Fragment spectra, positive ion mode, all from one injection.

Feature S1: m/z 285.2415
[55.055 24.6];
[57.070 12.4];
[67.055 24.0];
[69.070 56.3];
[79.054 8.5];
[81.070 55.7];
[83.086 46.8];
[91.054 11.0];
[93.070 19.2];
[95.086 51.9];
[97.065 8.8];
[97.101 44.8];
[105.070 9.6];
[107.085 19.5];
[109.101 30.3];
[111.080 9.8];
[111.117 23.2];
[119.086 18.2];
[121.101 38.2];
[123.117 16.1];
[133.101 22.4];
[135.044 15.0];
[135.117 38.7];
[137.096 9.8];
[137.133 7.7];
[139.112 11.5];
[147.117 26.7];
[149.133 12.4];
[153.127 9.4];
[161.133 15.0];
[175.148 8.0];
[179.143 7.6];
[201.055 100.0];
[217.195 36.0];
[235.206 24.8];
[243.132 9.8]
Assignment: Composition C17H33O3+; not identified further. Likely class: Fatty Acyls. Retention time: 281 s.
Peaks:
- 55.055 C4H7+
- 57.070 C4H9+
- 67.055 C5H7+
- 69.070 C5H9+
- 79.054 C6H7+
- 81.070 C6H9+
- 83.086 C6H11+
- 91.054 C7H7+
- 93.070 C7H9+
- 95.086 C7H11+
- 97.065 C6H9O+
- 97.101 C7H13+
- 105.070 C8H9+
- 107.085 C8H11+
- 109.101 C8H13+
- 111.080 C7H11O+
- 111.117 C8H15+
- 119.086 C9H11+
- 123.117 C9H15+
- 135.117 C10H15+
- 137.096 C9H13O+
- 137.133 C10H17+
- 139.112 C9H15O+
- 147.117 C11H15+
- 149.133 C11H17+
- 153.127 C10H17O+
- 217.195 C16H25+ (loss of CH8O3)
- 235.206 C16H27O+ (loss of CH6O2)

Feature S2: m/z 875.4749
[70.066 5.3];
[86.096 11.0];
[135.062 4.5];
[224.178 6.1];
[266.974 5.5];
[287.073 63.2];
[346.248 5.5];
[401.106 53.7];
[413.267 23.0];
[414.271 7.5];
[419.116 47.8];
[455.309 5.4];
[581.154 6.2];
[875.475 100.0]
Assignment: Small ions: 86.096 C5H12N+, 70.066 C4H8N+. Possible markers: 86.096 (leucine or isoleucine immonium). Retention time: 286 s.

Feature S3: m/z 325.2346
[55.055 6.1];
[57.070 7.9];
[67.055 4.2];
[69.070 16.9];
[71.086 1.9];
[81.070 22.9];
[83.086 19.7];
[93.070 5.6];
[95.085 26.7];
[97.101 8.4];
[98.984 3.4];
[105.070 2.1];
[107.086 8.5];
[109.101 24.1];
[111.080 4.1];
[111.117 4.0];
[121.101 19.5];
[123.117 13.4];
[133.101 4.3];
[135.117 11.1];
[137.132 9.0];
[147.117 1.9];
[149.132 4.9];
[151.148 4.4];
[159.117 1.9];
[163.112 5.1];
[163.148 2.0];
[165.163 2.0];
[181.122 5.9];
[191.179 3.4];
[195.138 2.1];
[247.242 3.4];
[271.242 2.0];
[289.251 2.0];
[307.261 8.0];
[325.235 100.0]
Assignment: Ion formula probably C17H34NaO4+. Retention time: 279 s.
Peaks:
- 55.055 C4H7+
- 57.070 C4H9+
- 67.055 C5H7+
- 69.070 C5H9+
- 71.086 C5H11+
- 81.070 C6H9+
- 83.086 C6H11+
- 93.070 C7H9+
- 95.085 C7H11+
- 97.101 C7H13+
- 105.070 C8H9+
- 107.086 C8H11+
- 109.101 C8H13+
- 111.080 C7H11O+
- 111.117 C8H15+
- 123.117 C9H15+
- 135.117 C10H15+
- 137.132 C10H17+
- 147.117 C11H15+
- 149.132 C11H17+
- 151.148 C11H19+
- 159.117 C12H15+
- 163.112 C11H15O+
- 163.148 C12H19+
- 165.163 C12H21+
- 191.179 C14H23+
- 325.235 C17H34NaO4+ (precursor)

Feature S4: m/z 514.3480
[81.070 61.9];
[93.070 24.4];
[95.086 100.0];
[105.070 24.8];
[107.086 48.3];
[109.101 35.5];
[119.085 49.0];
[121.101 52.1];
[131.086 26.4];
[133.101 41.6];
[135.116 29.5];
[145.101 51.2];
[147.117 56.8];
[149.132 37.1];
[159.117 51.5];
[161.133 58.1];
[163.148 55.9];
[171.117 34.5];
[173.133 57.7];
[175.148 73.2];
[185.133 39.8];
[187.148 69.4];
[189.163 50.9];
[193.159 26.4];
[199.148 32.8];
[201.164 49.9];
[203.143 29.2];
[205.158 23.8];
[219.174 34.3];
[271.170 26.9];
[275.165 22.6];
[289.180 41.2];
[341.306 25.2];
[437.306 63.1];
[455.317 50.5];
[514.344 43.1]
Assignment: Ion formula probably C31H48NO5+. A better scan would help confirm this. Retention time: 282 s.
Peaks:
- 81.070 C6H9+
- 93.070 C7H9+
- 95.086 C7H11+
- 105.070 C8H9+
- 107.086 C8H11+
- 109.101 C8H13+
- 119.085 C9H11+
- 131.086 C10H11+
- 135.116 C10H15+
- 145.101 C11H13+
- 147.117 C11H15+
- 149.132 C11H17+
- 159.117 C12H15+
- 161.133 C12H17+
- 163.148 C12H19+
- 171.117 C13H15+
- 173.133 C13H17+
- 175.148 C13H19+
- 185.133 C14H17+
- 187.148 C14H19+
- 189.163 C14H21+
- 193.159 C13H21O+
- 199.148 C15H19+
- 201.164 C15H21+
- 203.143 C14H19O+
- 205.158 C14H21O+
- 219.174 C15H23O+
- 271.170 C18H23O2+
- 275.165 C17H23O3+
- 289.180 C18H25O3+
- 341.306 C21H41O3+
- 437.306 C29H41O3+ (loss of C2H7NO2)
- 455.317 C29H43O4+ (loss of C2H5NO)

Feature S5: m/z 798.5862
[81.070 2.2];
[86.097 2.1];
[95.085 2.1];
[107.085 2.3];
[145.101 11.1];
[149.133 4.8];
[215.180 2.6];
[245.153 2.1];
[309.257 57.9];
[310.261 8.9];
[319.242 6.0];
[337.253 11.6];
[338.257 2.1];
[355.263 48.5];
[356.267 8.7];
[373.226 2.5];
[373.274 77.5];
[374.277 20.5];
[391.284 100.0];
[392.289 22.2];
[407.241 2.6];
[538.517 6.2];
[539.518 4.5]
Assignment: [2M+NH4]+ of C24H38O4; probably 12-Ketolithocholic acid, CC(CCC(=O)O)C1CCC2C3CCC4CC(O)CCC4(C)C3CC(=O)C12C or a near isomer. This ion alone may not settle the call. Retention time: 285 s.
Peaks:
- 145.101 C11H13+
- 149.133 C11H17+
- 309.257 C23H33+
- 319.242 C24H31+
- 337.253 C24H33O+
- 355.263 C24H35O2+
- 373.274 C24H37O3+
- 391.284 C24H39O4+
- 538.517 C34H68NO3+
- 539.518 C38H67O+

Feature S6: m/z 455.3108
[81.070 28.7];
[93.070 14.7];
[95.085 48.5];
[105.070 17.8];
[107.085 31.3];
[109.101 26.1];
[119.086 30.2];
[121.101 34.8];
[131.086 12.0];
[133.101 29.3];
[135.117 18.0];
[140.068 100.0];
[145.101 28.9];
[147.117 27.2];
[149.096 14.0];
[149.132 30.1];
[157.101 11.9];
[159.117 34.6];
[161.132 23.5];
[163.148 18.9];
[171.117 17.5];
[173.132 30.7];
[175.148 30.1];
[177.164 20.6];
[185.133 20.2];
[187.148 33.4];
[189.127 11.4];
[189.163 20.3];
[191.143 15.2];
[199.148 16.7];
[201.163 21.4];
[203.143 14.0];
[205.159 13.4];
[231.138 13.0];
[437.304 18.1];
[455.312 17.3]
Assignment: Ion formula probably C29H43O4+. A better scan would help confirm this. Retention time: 278 s.
Peaks:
- 81.070 C6H9+
- 93.070 C7H9+
- 95.085 C7H11+
- 105.070 C8H9+
- 107.085 C8H11+
- 109.101 C8H13+
- 119.086 C9H11+
- 131.086 C10H11+
- 135.117 C10H15+
- 145.101 C11H13+
- 147.117 C11H15+
- 149.096 C10H13O+
- 149.132 C11H17+
- 157.101 C12H13+
- 159.117 C12H15+
- 161.132 C12H17+
- 163.148 C12H19+
- 171.117 C13H15+
- 173.132 C13H17+
- 175.148 C13H19+
- 177.164 C13H21+
- 185.133 C14H17+
- 187.148 C14H19+
- 189.127 C13H17O+
- 189.163 C14H21+
- 191.143 C13H19O+
- 199.148 C15H19+
- 201.163 C15H21+
- 203.143 C14H19O+
- 205.159 C14H21O+
- 231.138 C15H19O2+
- 437.304 C29H41O3+ (loss of H2O)
- 455.312 C29H43O4+ (precursor)

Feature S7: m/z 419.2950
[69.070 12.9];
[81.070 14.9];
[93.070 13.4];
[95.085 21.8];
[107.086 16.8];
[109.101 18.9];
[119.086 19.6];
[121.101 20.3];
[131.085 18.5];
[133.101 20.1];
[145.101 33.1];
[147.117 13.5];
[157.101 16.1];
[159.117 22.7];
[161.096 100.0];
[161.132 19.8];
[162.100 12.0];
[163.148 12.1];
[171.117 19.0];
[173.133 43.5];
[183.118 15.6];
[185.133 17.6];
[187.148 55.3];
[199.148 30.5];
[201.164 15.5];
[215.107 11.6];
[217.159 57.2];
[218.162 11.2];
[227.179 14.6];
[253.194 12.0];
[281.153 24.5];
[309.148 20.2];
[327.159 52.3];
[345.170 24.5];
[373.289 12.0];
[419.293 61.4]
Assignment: Ion formula probably C29H39O2+. May be an in-source fragment. Retention time: 282 s.
Peaks:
- 69.070 C5H9+
- 81.070 C6H9+
- 93.070 C7H9+
- 95.085 C7H11+
- 107.086 C8H11+
- 109.101 C8H13+
- 119.086 C9H11+
- 131.085 C10H11+
- 145.101 C11H13+
- 147.117 C11H15+
- 157.101 C12H13+
- 159.117 C12H15+
- 161.096 C11H13O+
- 161.132 C12H17+
- 163.148 C12H19+
- 171.117 C13H15+
- 173.133 C13H17+
- 183.118 C14H15+
- 185.133 C14H17+
- 187.148 C14H19+
- 199.148 C15H19+
- 201.164 C15H21+
- 215.107 C14H15O2+
- 217.159 C15H21O+
- 227.179 C17H23+
- 253.194 C19H25+
- 281.153 C19H21O2+
- 373.289 C28H37+ (loss of CH2O2)
- 419.293 C29H39O2+ (precursor)

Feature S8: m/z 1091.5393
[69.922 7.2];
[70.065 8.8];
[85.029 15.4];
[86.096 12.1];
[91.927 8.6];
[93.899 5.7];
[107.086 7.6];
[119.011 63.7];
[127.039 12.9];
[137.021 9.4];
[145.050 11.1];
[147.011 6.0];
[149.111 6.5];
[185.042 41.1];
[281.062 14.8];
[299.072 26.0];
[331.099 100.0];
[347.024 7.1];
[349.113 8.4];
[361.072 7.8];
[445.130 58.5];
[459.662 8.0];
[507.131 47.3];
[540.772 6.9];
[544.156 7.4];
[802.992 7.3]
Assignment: Small ions: 107.086 C8H11+, 86.096 C5H12N+, 85.029 C4H5O2+, 70.065 C4H8N+. Retention time: 277 s.

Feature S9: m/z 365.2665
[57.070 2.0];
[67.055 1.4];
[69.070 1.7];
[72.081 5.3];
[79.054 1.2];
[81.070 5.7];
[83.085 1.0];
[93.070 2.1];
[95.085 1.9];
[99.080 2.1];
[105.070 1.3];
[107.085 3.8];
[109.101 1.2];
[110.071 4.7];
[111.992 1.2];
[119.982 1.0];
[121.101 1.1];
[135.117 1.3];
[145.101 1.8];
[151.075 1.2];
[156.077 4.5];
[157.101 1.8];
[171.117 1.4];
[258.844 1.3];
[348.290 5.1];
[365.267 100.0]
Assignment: Ion formula probably C20H38NaO4+. This ion alone may not settle the call. Retention time: 279 s.
Peaks:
- 57.070 C4H9+
- 67.055 C5H7+
- 69.070 C5H9+
- 79.054 C6H7+
- 81.070 C6H9+
- 83.085 C6H11+
- 93.070 C7H9+
- 95.085 C7H11+
- 99.080 C6H11O+
- 105.070 C8H9+
- 107.085 C8H11+
- 109.101 C8H13+
- 135.117 C10H15+
- 145.101 C11H13+
- 151.075 C9H11O2+
- 157.101 C12H13+
- 171.117 C13H15+
- 365.267 C20H38NaO4+ (precursor)

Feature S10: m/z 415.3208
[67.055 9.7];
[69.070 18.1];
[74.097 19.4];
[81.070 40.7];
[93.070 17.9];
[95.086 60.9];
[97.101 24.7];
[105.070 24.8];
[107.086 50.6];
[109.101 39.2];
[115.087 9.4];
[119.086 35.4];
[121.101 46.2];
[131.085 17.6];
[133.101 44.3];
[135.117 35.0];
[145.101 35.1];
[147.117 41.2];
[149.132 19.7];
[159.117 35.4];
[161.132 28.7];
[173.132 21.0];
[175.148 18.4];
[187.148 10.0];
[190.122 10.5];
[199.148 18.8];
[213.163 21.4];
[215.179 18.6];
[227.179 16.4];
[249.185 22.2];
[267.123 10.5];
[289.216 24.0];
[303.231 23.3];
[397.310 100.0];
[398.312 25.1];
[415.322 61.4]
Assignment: [M+H-2H2O]+ of C27H46O5; probably trihydroxycholestanoic acid, CC(CCCC(C)C1CCC2C3C(O)CC4CC(O)CCC4(C)C3CC(O)C12C)C(=O)O or a near isomer. Likely class: Steroids and steroid derivatives. Retention time: 278 s.
Peaks:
- 67.055 C5H7+
- 69.070 C5H9+
- 81.070 C6H9+
- 93.070 C7H9+
- 95.086 C7H11+
- 97.101 C7H13+
- 105.070 C8H9+
- 107.086 C8H11+
- 109.101 C8H13+
- 119.086 C9H11+
- 131.085 C10H11+
- 135.117 C10H15+
- 145.101 C11H13+
- 147.117 C11H15+
- 149.132 C11H17+
- 159.117 C12H15+
- 161.132 C12H17+
- 173.132 C13H17+
- 175.148 C13H19+
- 187.148 C14H19+
- 199.148 C15H19+
- 213.163 C16H21+
- 215.179 C16H23+
- 227.179 C17H23+
- 249.185 C16H25O2+
- 289.216 C19H29O2+
- 303.231 C20H31O2+
- 397.310 C27H41O2+ (loss of H2O)
- 415.322 C27H43O3+ (precursor)
Candidates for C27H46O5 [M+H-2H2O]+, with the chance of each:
- trihydroxycholestanoic acid, CC(CCCC(C)C1CCC2C3C(O)CC4CC(O)CCC4(C)C3CC(O)C12C)C(=O)O (0.20)
- CC(CCCC(C)C1CC(O)C2C3C(O)CC4CC(O)CCC4(C)C3CCC12C)C(=O)O (0.06)
- CCC1C(O)C2C(CC(O)C3(C)C(C(C)CC(C)C(=O)O)CCC23)C2(C)CCC(O)CC12 (0.04)
- none of these (0.70)

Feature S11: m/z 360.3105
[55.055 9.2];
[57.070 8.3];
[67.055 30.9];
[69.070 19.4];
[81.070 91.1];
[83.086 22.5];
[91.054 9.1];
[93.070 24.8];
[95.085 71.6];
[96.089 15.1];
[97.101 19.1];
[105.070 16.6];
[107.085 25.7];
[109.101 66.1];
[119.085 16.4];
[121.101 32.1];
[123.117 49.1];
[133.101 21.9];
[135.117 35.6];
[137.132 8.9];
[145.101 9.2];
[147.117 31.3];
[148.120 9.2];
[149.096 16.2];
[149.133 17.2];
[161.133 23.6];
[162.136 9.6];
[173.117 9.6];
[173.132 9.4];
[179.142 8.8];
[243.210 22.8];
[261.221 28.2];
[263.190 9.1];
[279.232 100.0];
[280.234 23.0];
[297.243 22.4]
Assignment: C20H42NO4+; most likely C20H38O4 as [M+NH4]+. No structure assigned. Retention time: 280 s.
Peaks:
- 55.055 C4H7+
- 57.070 C4H9+
- 67.055 C5H7+
- 69.070 C5H9+
- 81.070 C6H9+
- 83.086 C6H11+
- 91.054 C7H7+
- 93.070 C7H9+
- 95.085 C7H11+
- 97.101 C7H13+
- 105.070 C8H9+
- 107.085 C8H11+
- 109.101 C8H13+
- 119.085 C9H11+
- 123.117 C9H15+
- 135.117 C10H15+
- 137.132 C10H17+
- 145.101 C11H13+
- 147.117 C11H15+
- 149.096 C10H13O+
- 149.133 C11H17+
- 161.133 C12H17+
- 173.117 C9H17O3+
- 173.132 C13H17+
- 179.142 C12H19O+
- 243.210 C18H27+
- 261.221 C18H29O+ (loss of C2H13NO3)
- 279.232 C18H31O2+ (loss of C2H11NO2)
- 297.243 C18H33O3+ (loss of C2H9NO)

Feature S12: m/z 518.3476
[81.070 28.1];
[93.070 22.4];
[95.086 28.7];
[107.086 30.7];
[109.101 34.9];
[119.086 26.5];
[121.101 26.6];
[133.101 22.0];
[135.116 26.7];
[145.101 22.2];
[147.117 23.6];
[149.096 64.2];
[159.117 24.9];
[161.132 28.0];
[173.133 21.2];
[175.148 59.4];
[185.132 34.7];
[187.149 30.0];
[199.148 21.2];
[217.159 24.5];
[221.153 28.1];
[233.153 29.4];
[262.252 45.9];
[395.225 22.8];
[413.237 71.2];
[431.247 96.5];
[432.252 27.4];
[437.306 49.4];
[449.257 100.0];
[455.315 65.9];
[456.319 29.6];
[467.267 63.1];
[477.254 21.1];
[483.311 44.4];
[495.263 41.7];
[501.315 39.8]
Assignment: Composition C30H48NO6+; not identified further. Retention time: 282 s.
Peaks:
- 81.070 C6H9+
- 93.070 C7H9+
- 95.086 C7H11+
- 107.086 C8H11+
- 109.101 C8H13+
- 119.086 C9H11+
- 135.116 C10H15+
- 145.101 C11H13+
- 147.117 C11H15+
- 149.096 C10H13O+
- 159.117 C12H15+
- 161.132 C12H17+
- 173.133 C13H17+
- 175.148 C13H19+
- 185.132 C14H17+
- 187.149 C14H19+
- 199.148 C15H19+
- 217.159 C15H21O+
- 221.153 C14H21O2+
- 233.153 C15H21O2+
- 262.252 C18H32N+
- 437.306 C29H41O3+ (loss of CH7NO3)
- 455.315 C29H43O4+ (loss of CH5NO2)
- 483.311 C30H43O5+ (loss of H2O + NH3)

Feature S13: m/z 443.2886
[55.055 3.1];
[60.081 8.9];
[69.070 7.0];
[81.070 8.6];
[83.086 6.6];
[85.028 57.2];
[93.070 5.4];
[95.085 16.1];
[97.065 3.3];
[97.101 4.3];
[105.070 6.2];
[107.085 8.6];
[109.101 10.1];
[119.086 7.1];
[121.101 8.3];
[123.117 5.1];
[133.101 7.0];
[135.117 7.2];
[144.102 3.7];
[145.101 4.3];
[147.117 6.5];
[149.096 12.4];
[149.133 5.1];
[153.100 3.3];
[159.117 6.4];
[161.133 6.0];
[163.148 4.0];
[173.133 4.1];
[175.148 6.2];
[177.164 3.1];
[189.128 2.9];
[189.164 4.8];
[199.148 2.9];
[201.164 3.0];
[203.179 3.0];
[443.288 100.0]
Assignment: Small ions: 173.133 C13H17+, 163.148 C12H19+, 161.133 C12H17+, 159.117 C12H15+, 149.133 C11H17+, 147.117 C11H15+, 145.101 C11H13+, 135.117 C10H15+, 123.117 C9H15+, 119.086 C9H11+, 109.101 C8H13+, 107.085 C8H11+, 105.070 C8H9+, 97.101 C7H13+, 95.085 C7H11+, 93.070 C7H9+, 85.028 C4H5O2+, 83.086 C6H11+, 81.070 C6H9+, 69.070 C5H9+, 60.081 C3H10N+, 55.055 C4H7+. Possible markers: 85.028 (the acylcarnitine marker). Tentative formulas, best first: C26H39N2O4+, score 0.18. Retention time: 277 s.

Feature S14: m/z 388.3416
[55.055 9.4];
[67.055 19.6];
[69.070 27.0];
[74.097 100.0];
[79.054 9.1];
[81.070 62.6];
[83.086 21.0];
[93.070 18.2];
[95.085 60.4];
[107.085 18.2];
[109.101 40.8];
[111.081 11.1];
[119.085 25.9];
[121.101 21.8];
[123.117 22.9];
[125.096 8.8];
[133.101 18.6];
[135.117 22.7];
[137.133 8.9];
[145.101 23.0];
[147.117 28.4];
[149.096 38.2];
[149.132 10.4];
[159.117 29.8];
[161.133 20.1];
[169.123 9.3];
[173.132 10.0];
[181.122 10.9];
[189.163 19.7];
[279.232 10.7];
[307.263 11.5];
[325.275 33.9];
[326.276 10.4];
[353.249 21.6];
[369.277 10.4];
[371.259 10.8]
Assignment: Ion formula probably C22H46NO4+. Retention time: 279 s.
Peaks:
- 55.055 C4H7+
- 67.055 C5H7+
- 69.070 C5H9+
- 79.054 C6H7+
- 81.070 C6H9+
- 83.086 C6H11+
- 93.070 C7H9+
- 95.085 C7H11+
- 107.085 C8H11+
- 109.101 C8H13+
- 111.081 C7H11O+
- 119.085 C9H11+
- 123.117 C9H15+
- 125.096 C8H13O+
- 135.117 C10H15+
- 137.133 C10H17+
- 145.101 C11H13+
- 147.117 C11H15+
- 149.096 C10H13O+
- 149.132 C11H17+
- 159.117 C12H15+
- 161.133 C12H17+
- 169.123 C10H17O2+
- 173.132 C13H17+
- 181.122 C11H17O2+
- 189.163 C14H21+
- 307.263 C20H35O2+ (loss of C2H11NO2)
- 325.275 C20H37O3+ (loss of C2H9NO)

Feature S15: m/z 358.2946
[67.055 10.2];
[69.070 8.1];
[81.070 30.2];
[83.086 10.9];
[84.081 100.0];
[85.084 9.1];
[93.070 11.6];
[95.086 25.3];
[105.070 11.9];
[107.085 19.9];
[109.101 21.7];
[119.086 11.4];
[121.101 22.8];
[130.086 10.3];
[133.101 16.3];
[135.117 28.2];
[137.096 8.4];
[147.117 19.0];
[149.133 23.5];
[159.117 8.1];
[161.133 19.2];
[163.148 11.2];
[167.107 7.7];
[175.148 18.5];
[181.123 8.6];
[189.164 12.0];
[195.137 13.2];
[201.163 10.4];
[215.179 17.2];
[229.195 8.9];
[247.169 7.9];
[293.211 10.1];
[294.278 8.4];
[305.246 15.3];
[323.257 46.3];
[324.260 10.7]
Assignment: Ion formula probably C20H40NO4+. A better scan would help confirm this. Retention time: 287 s.
Peaks:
- 67.055 C5H7+
- 69.070 C5H9+
- 81.070 C6H9+
- 83.086 C6H11+
- 93.070 C7H9+
- 95.086 C7H11+
- 105.070 C8H9+
- 107.085 C8H11+
- 109.101 C8H13+
- 119.086 C9H11+
- 135.117 C10H15+
- 137.096 C9H13O+
- 147.117 C11H15+
- 149.133 C11H17+
- 159.117 C12H15+
- 161.133 C12H17+
- 163.148 C12H19+
- 167.107 C10H15O2+
- 175.148 C13H19+
- 181.123 C11H17O2+
- 189.164 C14H21+
- 195.137 C12H19O2+
- 229.195 C17H25+
- 294.278 C19H36NO+ (loss of CH2O2 + H2O)
- 305.246 C20H33O2+ (loss of 2 H2O + NH3)
- 323.257 C20H35O3+ (loss of H2O + NH3)

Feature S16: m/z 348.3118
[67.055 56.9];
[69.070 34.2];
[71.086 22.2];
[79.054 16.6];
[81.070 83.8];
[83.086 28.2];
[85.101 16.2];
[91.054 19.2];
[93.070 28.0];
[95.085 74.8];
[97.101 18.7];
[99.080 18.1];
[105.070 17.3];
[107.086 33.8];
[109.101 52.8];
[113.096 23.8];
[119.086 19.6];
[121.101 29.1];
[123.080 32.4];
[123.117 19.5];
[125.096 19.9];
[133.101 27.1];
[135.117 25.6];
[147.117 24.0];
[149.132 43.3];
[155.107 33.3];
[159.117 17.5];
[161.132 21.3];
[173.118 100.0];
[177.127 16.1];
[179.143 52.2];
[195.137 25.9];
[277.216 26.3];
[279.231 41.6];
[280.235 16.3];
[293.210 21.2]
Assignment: Ion formula probably C19H42NO4+. Retention time: 279 s.
Peaks:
- 67.055 C5H7+
- 69.070 C5H9+
- 71.086 C5H11+
- 79.054 C6H7+
- 81.070 C6H9+
- 83.086 C6H11+
- 85.101 C6H13+
- 91.054 C7H7+
- 93.070 C7H9+
- 95.085 C7H11+
- 97.101 C7H13+
- 99.080 C6H11O+
- 105.070 C8H9+
- 107.086 C8H11+
- 109.101 C8H13+
- 113.096 C7H13O+
- 119.086 C9H11+
- 123.080 C8H11O+
- 123.117 C9H15+
- 125.096 C8H13O+
- 135.117 C10H15+
- 147.117 C11H15+
- 149.132 C11H17+
- 155.107 C9H15O2+
- 159.117 C12H15+
- 161.132 C12H17+
- 173.118 C9H17O3+
- 177.127 C12H17O+
- 179.143 C12H19O+

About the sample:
Species: Mus musculus
MS platform: Q Exactive
Study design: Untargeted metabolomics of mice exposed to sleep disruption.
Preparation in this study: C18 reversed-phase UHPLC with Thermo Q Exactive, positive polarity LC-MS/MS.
Treatment: sleep disruption (group not specified)
Method: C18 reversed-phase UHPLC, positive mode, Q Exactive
Strain: C57BL/6N
Data set: ONR MouseStudy
Keywords: Sleep disruption
